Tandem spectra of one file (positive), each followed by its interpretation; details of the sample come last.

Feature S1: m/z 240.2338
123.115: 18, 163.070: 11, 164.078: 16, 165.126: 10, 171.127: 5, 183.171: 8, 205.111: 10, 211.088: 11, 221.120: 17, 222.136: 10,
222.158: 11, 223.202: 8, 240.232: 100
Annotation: Best ion formula, uncertain: C15H30NO+. This scan alone may not settle the call. It comes off at 4.7 min.

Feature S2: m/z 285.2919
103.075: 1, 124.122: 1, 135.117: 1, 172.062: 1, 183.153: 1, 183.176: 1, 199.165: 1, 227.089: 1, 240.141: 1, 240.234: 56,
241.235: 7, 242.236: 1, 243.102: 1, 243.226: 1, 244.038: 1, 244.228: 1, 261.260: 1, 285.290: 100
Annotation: Ion C17H37N2O+, likely [M+H]+ of C17H36N2O; structure open. This scan alone may not settle the call. It comes off at 4.7 min.
Candidates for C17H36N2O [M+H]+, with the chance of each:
9% N-[3-(Dimethylamino)propyl]dodecanamide, CCCCCCCCCCCC(=O)NCCCN(C)C
4% N-[2-(dimethylamino)ethyl]tridecanamide, CCCCCCCCCCCCC(=O)NCCN(C)C
3% N-[3-(ethylamino)propyl]dodecanamide, CCCCCCCCCCCC(=O)NCCCNCC
84% something else
Peaks:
240.234 = C15H30NO+ loss of C2H7N
285.290 = precursor

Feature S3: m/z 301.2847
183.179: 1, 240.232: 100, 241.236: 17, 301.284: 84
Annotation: [M+H]+ of C17H36N2O2; probably lauramidopropyl dimethylamine oxide, CCCCCCCCCCCC(=O)NCCC[N+](C)(C)[O-] or a near isomer. It comes off at 4.8 min.
Candidates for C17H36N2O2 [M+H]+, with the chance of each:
76% lauramidopropyl dimethylamine oxide, CCCCCCCCCCCC(=O)NCCC[N+](C)(C)[O-]
24% something else
Peaks:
240.232 = C15H30NO+ loss of C2H7NO
301.284 = precursor

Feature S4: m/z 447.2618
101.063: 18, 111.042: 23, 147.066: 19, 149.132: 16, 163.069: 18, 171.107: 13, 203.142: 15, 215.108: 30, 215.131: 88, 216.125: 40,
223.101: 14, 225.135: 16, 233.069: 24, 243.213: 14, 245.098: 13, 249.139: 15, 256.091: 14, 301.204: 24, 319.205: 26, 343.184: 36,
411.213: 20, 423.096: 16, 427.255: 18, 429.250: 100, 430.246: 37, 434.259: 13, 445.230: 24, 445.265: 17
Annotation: Neutral losses: H2O to 429.250, HF to 427.255, C6H10O4 to 301.204. Fragments with one fitting formula: 149.132 C11H17+. It comes off at 4.8 min.

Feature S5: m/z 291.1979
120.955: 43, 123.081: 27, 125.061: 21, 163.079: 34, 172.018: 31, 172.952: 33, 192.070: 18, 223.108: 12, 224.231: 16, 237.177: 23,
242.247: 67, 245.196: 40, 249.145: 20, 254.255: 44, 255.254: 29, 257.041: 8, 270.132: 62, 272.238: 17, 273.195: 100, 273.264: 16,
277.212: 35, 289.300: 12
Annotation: Composition C15H31O3S+; not identified further. This scan alone may not settle the call. It comes off at 4.8 min.

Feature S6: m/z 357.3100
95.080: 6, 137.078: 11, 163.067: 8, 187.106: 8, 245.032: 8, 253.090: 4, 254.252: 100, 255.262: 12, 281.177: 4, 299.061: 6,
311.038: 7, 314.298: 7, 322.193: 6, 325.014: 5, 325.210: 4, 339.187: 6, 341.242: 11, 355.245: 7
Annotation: Composition C20H41N2O3+; not identified further. This scan alone may not settle the call. Some main peaks are unassigned, so the spectrum may be mixed. It comes off at 4.8 min.

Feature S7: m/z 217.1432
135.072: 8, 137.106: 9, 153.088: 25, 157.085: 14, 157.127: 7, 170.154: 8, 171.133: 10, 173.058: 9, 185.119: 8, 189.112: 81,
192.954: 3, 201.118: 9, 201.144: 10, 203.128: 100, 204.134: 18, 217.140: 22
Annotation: Ion C11H21O4+, likely [M+H]+ of C11H20O4; structure open. This scan alone may not settle the call. It comes off at 4.9 min.
Candidates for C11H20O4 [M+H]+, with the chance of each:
37% Dimethyl azelate, COC(=O)CCCCCCCC(=O)OC
5% Undecanedioic acid, O=C(O)CCCCCCCCCC(=O)O
4% 10-Methoxy-10-oxodecanoic acid, COC(=O)CCCCCCCCC(=O)O
54% something else
Peaks:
157.085 = C8H13O3+ loss of C3H8O
189.112 = C9H17O4+ loss of C2H4
203.128 = C10H19O4+ loss of CH2

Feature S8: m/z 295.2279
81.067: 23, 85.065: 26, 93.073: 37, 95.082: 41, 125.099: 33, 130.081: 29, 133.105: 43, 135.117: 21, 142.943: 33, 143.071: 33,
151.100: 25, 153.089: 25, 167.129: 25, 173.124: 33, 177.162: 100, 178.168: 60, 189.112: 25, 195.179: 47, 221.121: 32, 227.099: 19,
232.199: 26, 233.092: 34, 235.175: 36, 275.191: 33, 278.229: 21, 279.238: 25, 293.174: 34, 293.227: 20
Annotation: Composition C18H31O3+; not identified further. This scan alone may not settle the call. Some main peaks are unassigned, so the spectrum may be mixed. It comes off at 4.9 min.

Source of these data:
Organism or sample type: Homo sapiens
Instrument: maXis
Preparation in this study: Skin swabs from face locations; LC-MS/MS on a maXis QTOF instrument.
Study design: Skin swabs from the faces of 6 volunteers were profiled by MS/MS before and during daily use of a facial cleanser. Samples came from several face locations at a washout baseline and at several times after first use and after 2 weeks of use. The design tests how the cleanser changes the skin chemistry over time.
Sample: time: end of washout, week 4; treatment: no cleanser (washout, water only); material: facial skin swab
Dataset: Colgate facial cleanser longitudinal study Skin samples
